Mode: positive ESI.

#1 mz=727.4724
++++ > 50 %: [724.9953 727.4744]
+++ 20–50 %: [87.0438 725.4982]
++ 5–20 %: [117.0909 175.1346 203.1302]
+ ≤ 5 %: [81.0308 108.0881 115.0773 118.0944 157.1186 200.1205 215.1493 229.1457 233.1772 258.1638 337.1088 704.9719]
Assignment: Fragments with one fitting formula: 117.0909 C6H13O2+, 87.0438 C4H7O2+. No formula scored well. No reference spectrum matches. It comes off at 515 s.

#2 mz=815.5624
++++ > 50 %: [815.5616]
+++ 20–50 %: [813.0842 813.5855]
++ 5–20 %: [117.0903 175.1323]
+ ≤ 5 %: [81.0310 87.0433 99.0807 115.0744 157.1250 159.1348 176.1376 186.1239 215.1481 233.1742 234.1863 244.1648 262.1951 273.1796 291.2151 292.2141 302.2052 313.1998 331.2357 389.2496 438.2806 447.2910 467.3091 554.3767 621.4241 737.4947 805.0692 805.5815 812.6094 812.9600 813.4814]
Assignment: Fragments with one fitting formula: 99.0807 C6H11O+, 87.0433 C4H7O2+. No formula scored well. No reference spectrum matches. It comes off at 522 s.

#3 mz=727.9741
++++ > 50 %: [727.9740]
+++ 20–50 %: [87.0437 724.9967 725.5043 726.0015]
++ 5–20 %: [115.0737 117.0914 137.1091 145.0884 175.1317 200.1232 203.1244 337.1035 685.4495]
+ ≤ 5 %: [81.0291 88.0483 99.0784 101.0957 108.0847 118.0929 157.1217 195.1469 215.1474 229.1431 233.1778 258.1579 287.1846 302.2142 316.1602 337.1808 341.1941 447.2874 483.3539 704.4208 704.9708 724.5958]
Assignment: Fragments with one fitting formula: 117.0914 C6H13O2+, 87.0437 C4H7O2+. No formula scored well. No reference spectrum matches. It comes off at 516 s.

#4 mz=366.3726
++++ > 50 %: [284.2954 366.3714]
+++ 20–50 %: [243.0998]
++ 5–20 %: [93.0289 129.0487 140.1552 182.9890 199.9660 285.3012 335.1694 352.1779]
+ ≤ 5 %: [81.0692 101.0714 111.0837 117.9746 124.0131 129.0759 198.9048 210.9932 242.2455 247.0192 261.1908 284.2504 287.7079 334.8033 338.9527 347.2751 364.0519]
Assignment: Ion formula probably C24H48NO+. It comes off at 523 s.
Annotated peaks: 81.0692 = C6H9+ | 284.2954 = C18H38NO+ loss of C6H10 | 366.3714 = C24H48NO+ precursor

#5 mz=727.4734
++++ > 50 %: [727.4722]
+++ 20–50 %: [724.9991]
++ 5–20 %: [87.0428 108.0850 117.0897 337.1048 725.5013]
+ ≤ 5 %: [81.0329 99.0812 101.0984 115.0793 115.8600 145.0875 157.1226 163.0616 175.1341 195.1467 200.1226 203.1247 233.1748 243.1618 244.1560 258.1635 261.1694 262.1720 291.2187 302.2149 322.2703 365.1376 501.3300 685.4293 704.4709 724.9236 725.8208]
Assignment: Fragments with one fitting formula: 157.1226 C9H17O2+, 99.0812 C6H11O+. No formula scored well. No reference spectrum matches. It comes off at 517 s.

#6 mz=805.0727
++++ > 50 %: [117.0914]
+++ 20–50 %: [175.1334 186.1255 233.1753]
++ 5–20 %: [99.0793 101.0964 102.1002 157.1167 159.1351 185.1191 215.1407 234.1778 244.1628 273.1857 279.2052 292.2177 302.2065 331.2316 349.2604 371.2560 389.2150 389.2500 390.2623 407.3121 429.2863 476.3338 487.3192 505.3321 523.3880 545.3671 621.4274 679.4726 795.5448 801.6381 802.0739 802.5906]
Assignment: Fragments with one fitting formula: 117.0914 C6H13O2+, 101.0964 C6H13O+. No formula scored well. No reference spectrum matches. It comes off at 521 s.

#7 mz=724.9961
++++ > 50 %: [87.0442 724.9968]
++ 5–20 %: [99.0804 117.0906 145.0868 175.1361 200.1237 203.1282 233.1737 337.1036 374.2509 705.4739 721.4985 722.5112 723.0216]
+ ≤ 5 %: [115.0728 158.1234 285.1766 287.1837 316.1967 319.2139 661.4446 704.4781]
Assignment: Fragments with one fitting formula: 99.0804 C6H11O+, 87.0442 C4H7O2+. No formula scored well. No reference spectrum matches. It comes off at 515 s.

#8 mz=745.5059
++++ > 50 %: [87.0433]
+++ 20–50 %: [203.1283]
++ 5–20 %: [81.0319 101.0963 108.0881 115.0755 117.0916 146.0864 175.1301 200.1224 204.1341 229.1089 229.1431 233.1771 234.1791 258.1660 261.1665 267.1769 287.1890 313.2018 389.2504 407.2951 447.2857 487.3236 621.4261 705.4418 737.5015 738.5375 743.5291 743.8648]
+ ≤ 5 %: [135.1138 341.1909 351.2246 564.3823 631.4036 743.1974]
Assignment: Fragments with one fitting formula: 117.0916 C6H13O2+, 115.0755 C6H11O2+, 101.0963 C6H13O+, 87.0433 C4H7O2+. No formula scored well. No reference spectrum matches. It comes off at 524 s.

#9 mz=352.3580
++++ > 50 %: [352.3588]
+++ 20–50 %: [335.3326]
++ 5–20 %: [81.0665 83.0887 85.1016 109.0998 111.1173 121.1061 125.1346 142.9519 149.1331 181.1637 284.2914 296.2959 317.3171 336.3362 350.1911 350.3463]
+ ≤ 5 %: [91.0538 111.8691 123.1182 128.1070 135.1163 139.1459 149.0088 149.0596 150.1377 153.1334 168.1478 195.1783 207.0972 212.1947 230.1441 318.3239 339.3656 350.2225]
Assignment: Ion formula probably C23H46NO+. It comes off at 515 s.

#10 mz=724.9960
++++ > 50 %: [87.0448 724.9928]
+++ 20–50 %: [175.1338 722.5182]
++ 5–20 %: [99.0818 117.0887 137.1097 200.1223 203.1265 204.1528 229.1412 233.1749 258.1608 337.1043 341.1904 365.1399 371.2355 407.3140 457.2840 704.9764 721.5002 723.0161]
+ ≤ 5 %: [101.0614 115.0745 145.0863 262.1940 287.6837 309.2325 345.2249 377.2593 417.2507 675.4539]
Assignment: Fragments with one fitting formula: 145.0863 C7H13O3+, 87.0448 C4H7O2+. No formula scored well. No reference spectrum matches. It comes off at 516 s.

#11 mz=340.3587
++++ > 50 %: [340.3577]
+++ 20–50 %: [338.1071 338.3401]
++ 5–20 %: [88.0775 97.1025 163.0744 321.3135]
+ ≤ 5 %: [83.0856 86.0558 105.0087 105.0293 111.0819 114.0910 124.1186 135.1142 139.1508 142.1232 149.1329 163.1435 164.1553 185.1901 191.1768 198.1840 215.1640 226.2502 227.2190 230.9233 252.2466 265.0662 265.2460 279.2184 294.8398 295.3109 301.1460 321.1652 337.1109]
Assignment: Fragments with one fitting formula: 142.1232 C8H16NO+. No formula scored well. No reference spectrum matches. It comes off at 528 s.

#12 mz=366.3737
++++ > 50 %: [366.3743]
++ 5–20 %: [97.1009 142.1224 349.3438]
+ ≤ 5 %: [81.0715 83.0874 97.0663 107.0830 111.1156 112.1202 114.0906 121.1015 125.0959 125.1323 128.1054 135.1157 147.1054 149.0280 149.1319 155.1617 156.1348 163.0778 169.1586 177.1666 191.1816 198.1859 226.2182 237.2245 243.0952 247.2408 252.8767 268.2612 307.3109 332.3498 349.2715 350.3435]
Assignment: Composition C24H48NO+; not identified further. It comes off at 530 s.

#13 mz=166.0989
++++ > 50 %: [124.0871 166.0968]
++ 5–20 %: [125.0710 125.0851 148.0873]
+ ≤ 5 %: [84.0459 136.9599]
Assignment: Neutral losses: H2O to 148.0873, C2H2O to 124.0871. Fragments with one fitting formula: 125.0710 C6H9N2O+. No formula scored well. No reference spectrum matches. It comes off at 528 s.

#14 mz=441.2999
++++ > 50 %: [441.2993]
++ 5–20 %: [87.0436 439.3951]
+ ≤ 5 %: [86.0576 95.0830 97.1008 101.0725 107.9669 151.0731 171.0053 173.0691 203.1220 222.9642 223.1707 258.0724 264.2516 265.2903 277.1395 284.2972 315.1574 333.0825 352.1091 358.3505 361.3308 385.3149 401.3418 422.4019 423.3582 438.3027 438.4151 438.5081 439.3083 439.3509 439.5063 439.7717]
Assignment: Ion formula probably C26H42NaO4+. This scan alone may not settle the call. It comes off at 518 s.

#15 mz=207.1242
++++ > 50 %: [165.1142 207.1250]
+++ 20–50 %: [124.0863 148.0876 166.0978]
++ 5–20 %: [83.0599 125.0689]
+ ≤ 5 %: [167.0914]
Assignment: Composition C10H15N4O+; not identified further. It comes off at 517 s.
Annotated peaks: 83.0599 = C4H7N2+ | 124.0863 = C6H10N3+ loss of C4H5NO | 148.0876 = C8H10N3+ loss of C2H5NO | 166.0978 = C8H12N3O+ loss of C2H3N | 207.1250 = C10H15N4O+ precursor

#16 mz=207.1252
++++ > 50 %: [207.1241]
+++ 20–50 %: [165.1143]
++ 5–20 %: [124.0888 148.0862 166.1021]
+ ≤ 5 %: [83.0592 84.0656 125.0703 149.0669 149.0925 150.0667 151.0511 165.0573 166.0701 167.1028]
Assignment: Composition C10H15N4O+; not identified further. This scan alone may not settle the call. It comes off at 515 s.

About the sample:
MS platform: maXis
Study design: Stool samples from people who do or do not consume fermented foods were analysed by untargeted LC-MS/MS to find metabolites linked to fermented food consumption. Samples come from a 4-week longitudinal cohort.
This injection: run type: blank
Data set: Danone fermentation study
